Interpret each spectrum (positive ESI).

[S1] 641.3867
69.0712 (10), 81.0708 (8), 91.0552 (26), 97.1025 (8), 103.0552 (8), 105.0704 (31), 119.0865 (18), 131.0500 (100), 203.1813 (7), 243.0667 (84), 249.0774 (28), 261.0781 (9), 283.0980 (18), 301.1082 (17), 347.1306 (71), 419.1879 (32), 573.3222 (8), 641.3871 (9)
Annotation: Low-mass fragments fit 119.0865 C9H11+, 105.0704 C8H9+, 103.0552 C8H7+, 91.0552 C7H7+, 81.0708 C6H9+. Possible markers: 91.0552 (benzyl or tropylium). RT 412 s.

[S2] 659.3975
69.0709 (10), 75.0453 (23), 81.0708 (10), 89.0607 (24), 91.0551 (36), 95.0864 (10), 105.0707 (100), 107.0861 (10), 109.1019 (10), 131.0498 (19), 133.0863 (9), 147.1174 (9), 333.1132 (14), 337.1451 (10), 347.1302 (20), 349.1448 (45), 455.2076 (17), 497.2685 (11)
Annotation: Low-mass fragments fit 147.1174 C11H15+, 133.0863 C6H13O3+, 109.1019 C8H13+, 107.0861 C8H11+, 105.0707 C8H9+, 95.0864 C7H11+, 91.0551 C7H7+, 89.0607 C4H9O2+, 81.0708 C6H9+. Possible markers: 91.0551 (benzyl or tropylium), 89.0607 (polyethylene glycol unit). RT 413 s.

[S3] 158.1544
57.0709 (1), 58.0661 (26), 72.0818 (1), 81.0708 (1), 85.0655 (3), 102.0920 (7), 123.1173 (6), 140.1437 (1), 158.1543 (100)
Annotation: Likely 2,2,6,6-Tetramethyl-4-piperidinol, CC1(C)CC(O)CC(C)(C)N1 (C9H19NO, [M+H]+). RT 413 s.
Peak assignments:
58.0661 C3H8N+ (C6H12O lost)
81.0708 C6H9+ (C3H11NO lost)
85.0655 C5H9O+ (C4H11N lost)
102.0920 C5H12NO+ (C4H8 lost)
123.1173 C9H15+ (H2O + NH3 lost)
158.1543 C9H20NO+ (precursor)
Chance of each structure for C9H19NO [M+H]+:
2,2,6,6-Tetramethyl-4-piperidinol, CC1(C)CC(O)CC(C)(C)N1 (0.77)
something else (0.23)

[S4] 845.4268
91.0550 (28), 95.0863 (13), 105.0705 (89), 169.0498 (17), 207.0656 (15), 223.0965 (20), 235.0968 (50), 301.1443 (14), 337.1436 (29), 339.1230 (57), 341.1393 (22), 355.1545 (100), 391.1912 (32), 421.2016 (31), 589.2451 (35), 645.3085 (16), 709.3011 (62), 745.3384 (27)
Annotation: Low-mass fragments fit 105.0705 C8H9+, 95.0863 C7H11+, 91.0550 C7H7+. Possible markers: 91.0550 (benzyl or tropylium). RT 413 s.

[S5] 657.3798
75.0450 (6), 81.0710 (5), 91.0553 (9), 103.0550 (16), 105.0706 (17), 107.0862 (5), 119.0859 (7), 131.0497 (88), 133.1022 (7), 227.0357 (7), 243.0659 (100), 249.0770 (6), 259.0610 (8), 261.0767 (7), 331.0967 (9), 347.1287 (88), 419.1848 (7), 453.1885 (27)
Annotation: Low-mass fragments fit 133.1022 C10H13+, 119.0859 C9H11+, 105.0706 C8H9+, 103.0550 C8H7+, 75.0450 C3H7O2+. RT 414 s.

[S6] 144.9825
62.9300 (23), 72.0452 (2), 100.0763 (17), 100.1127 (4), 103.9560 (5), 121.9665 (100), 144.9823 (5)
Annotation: Likely inorganic or metal-containing ion. This scan alone may not settle the call. RT 414 s.

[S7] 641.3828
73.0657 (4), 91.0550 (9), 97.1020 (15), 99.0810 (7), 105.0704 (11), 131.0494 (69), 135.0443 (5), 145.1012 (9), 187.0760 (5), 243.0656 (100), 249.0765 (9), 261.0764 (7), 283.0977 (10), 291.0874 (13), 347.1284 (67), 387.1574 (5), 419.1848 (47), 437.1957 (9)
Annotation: Candidate ion formulas, none certain: C34H58O9P+ 0.10. Low-mass fragments fit 145.1012 C11H13+, 105.0704 C8H9+, 99.0810 C6H11O+, 97.1020 C7H13+, 91.0550 C7H7+. RT 415 s.

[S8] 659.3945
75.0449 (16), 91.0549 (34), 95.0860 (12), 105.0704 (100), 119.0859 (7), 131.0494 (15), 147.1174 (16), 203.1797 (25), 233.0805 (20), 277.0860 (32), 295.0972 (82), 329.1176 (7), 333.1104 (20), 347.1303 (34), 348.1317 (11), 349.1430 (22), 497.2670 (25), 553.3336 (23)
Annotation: Low-mass fragments fit 147.1174 C11H15+, 119.0859 C9H11+, 105.0704 C8H9+, 95.0860 C7H11+, 91.0549 C7H7+, 75.0449 C3H7O2+. Possible markers: 91.0549 (benzyl or tropylium). RT 416 s.

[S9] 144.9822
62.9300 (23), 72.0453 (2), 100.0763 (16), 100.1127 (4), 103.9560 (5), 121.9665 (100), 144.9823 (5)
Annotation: Likely inorganic or metal-containing ion. This scan alone may not settle the call. RT 417 s.

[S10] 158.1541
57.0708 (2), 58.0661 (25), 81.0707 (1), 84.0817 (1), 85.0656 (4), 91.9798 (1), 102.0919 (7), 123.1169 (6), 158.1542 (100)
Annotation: Likely 2,2,6,6-Tetramethyl-4-piperidinol, CC1(C)CC(O)CC(C)(C)N1 (C9H19NO, [M+H]+). RT 417 s.
Peak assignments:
57.0708 C4H9+ (C5H11NO lost)
58.0661 C3H8N+ (C6H12O lost)
85.0656 C5H9O+ (C4H11N lost)
102.0919 C5H12NO+ (C4H8 lost)
123.1169 C9H15+ (H2O + NH3 lost)
158.1542 C9H20NO+ (precursor)
Chance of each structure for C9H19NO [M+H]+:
2,2,6,6-Tetramethyl-4-piperidinol, CC1(C)CC(O)CC(C)(C)N1 (0.77)
something else (0.23)

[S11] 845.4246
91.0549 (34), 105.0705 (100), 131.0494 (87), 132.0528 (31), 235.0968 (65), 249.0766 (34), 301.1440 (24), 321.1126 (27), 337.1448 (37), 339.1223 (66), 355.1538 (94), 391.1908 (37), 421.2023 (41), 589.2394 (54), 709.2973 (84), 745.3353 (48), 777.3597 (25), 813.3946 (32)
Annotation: Low-mass fragments fit 105.0705 C8H9+, 91.0549 C7H7+. Possible markers: 91.0549 (benzyl or tropylium). RT 418 s.

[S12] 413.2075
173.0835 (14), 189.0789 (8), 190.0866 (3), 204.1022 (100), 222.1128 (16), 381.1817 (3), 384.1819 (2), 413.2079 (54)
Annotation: [M+H]+ of C23H28N2O5; best candidate, uncertain: Reserpiline, COC(=O)C1=COC(C)C2CN3CCc4c([nH]c5cc(OC)c(OC)cc45)C3CC12. RT 418 s.
Peak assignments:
173.0835 C11H11NO+•
204.1022 C12H14NO2+
222.1128 C12H16NO3+ (C11H13NO2 lost)
413.2079 C23H29N2O5+ (precursor)
Chance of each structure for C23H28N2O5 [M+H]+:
Reserpiline, COC(=O)C1=COC(C)C2CN3CCc4c([nH]c5cc(OC)c(OC)cc45)C3CC12 (0.59)
something else (0.41)

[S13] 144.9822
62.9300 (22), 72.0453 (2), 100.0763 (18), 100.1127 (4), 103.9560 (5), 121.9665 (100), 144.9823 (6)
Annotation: Likely inorganic or metal-containing ion. This scan alone may not settle the call. RT 419 s.

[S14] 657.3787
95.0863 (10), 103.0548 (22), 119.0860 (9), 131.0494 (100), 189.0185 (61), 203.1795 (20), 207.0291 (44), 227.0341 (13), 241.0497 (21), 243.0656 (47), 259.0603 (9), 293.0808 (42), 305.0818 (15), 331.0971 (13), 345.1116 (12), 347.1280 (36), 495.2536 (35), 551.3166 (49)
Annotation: Candidate ion formulas, none certain: C41H53O7+ 0.49. Low-mass fragments fit 119.0860 C9H11+, 103.0548 C8H7+, 95.0863 C7H11+. RT 419 s.

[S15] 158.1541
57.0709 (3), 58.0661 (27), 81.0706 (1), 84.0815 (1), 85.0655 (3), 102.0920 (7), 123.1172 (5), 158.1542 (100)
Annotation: Likely 2,2,6,6-Tetramethyl-4-piperidinol, CC1(C)CC(O)CC(C)(C)N1 (C9H19NO, [M+H]+). RT 420 s.
Peak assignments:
57.0709 C4H9+ (C5H11NO lost)
58.0661 C3H8N+ (C6H12O lost)
85.0655 C5H9O+ (C4H11N lost)
102.0920 C5H12NO+ (C4H8 lost)
123.1172 C9H15+ (H2O + NH3 lost)
158.1542 C9H20NO+ (precursor)
Chance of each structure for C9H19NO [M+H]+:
2,2,6,6-Tetramethyl-4-piperidinol, CC1(C)CC(O)CC(C)(C)N1 (0.77)
something else (0.23)

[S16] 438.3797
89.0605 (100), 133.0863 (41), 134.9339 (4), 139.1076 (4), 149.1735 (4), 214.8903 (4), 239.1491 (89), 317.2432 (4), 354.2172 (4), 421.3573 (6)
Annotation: Likely formula C23H48O6 ([M+NH4]+, ion C23H52NO6+). RT 421 s.
Peak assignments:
239.1491 C10H23O6+ (C13H29N lost)
Chance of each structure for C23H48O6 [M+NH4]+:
2-[2-[2-[2-(2-tridecoxyethoxy)ethoxy]ethoxy]ethoxy]ethanol, CCCCCCCCCCCCCOCCOCCOCCOCCOCCO (0.13)
CCCCCCCCCCCC(C)OCCOCCOCCOCCOCCO (in silico) (0.08)
CCCCCCCC(CCCCC)OCCOCCOCCOCCOCCO (0.03)
something else (0.76)

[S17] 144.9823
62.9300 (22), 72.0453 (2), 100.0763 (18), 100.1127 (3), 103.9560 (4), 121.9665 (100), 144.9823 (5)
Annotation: Likely inorganic or metal-containing ion. This scan alone may not settle the call. RT 422 s.

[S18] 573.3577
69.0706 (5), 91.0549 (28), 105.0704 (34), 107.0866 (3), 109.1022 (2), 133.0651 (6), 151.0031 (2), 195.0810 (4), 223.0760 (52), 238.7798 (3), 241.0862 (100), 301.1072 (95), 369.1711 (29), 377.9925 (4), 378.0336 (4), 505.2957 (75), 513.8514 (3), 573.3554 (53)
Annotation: Candidate ion formulas, none certain: C37H49O5+ 0.79. If C37H49O5+: fragment formulas: 505.2957 C32H41O5+, 369.1711 C22H25O5+, 301.1072 C17H17O5+, 241.0862 C15H13O3+, 223.0760 C15H11O2+, 133.0651 C9H9O+, 105.0704 C8H9+, 91.0549 C7H7+, 69.0706 C5H9+. Mass differences fit C5H8 to 505.2957. RT 422 s.

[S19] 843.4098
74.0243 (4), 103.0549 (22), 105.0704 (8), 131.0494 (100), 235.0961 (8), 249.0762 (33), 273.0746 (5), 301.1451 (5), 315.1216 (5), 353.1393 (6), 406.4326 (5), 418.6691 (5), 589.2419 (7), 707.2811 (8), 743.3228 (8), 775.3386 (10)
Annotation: Low-mass fragments fit 105.0704 C8H9+, 103.0549 C8H7+. RT 422 s.

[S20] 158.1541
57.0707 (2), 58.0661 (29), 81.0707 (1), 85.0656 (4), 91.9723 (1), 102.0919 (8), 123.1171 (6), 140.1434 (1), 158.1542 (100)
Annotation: Likely 2,2,6,6-Tetramethyl-4-piperidinol, CC1(C)CC(O)CC(C)(C)N1 (C9H19NO, [M+H]+). RT 423 s.
Peak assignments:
57.0707 C4H9+ (C5H11NO lost)
58.0661 C3H8N+ (C6H12O lost)
85.0656 C5H9O+ (C4H11N lost)
102.0919 C5H12NO+ (C4H8 lost)
123.1171 C9H15+ (H2O + NH3 lost)
158.1542 C9H20NO+ (precursor)
Chance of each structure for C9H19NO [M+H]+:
2,2,6,6-Tetramethyl-4-piperidinol, CC1(C)CC(O)CC(C)(C)N1 (0.77)
something else (0.23)

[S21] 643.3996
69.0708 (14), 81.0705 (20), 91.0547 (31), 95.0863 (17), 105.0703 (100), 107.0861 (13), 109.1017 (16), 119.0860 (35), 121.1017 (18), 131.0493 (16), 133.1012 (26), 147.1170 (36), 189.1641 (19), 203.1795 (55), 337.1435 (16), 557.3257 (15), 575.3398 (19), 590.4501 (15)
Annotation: Candidate ion formulas, none certain: C41H55O6+ 0.85. Top candidate: [M+H]+ of C41H54O6. If C41H55O6+: fragment formulas: 575.3398 C36H47O6+, 337.1435 C21H21O4+, 203.1795 C15H23+, 189.1641 C14H21+, 147.1170 C11H15+, 133.1012 C10H13+, 131.0493 C9H7O+, 121.1017 C9H13+, 119.0860 C9H11+, 109.1017 C8H13+, 107.0861 C8H11+, 105.0703 C8H9+, 95.0863 C7H11+, 91.0547 C7H7+, 81.0705 C6H9+, 69.0708 C5H9+. Mass differences fit C5H8 to 575.3398. RT 423 s.

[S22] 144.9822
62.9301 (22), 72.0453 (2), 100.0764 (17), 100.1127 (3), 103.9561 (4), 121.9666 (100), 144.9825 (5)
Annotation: Likely inorganic or metal-containing ion. This scan alone may not settle the call. RT 424 s.

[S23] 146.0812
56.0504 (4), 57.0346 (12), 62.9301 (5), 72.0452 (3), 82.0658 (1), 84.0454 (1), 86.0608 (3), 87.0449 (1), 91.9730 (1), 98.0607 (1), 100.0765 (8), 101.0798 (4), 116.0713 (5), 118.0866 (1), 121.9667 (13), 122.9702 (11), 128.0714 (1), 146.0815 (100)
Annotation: Likely formula C6H11NO3 ([M+H]+, ion C6H12NO3+). RT 424 s.
Peak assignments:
56.0504 C3H6N+ (C3H6O3 lost)
57.0346 C3H5O+ (C3H7NO2 lost)
72.0452 C3H6NO+ (C3H6O2 lost)
82.0658 C5H8N+ (CH2O2 + H2O lost)
84.0454 C4H6NO+ (C2H6O2 lost)
86.0608 C4H8NO+ (C2H4O2 lost)
87.0449 C4H7O2+ (C2H5NO lost)
98.0607 C5H8NO+ (CH4O2 lost)
100.0765 C5H10NO+ (CH2O2 lost)
116.0713 C5H10NO2+ (CH2O lost)
118.0866 C5H12NO2+ (CO lost)
128.0714 C6H10NO2+ (H2O lost)
146.0815 C6H12NO3+ (precursor)

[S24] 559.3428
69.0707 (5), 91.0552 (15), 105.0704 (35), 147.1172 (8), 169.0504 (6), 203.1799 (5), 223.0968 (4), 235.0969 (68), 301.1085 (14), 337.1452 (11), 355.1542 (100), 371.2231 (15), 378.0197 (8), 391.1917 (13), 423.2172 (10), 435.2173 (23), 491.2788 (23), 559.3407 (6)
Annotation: Candidate ion formulas, none certain: C36H47O5+ 0.33. Low-mass fragments fit 169.0504 C8H9O4+, 147.1172 C11H15+, 105.0704 C8H9+, 91.0552 C7H7+. RT 424 s.

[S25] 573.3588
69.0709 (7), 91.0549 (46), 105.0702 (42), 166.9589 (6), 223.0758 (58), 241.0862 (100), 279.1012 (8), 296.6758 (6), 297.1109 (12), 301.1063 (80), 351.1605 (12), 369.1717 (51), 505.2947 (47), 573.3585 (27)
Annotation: Low-mass fragments fit 105.0702 C8H9+, 91.0549 C7H7+. Possible markers: 91.0549 (benzyl or tropylium). RT 425 s.

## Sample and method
Organism: Secamone ligustrifolia
Acquired on: Q Exactive
Method: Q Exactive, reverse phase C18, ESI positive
Material: leaves
Extract: ethyl acetate (100%)
Data set: sdiv ecometabolomics toydataset
Keywords: ecometabolomics
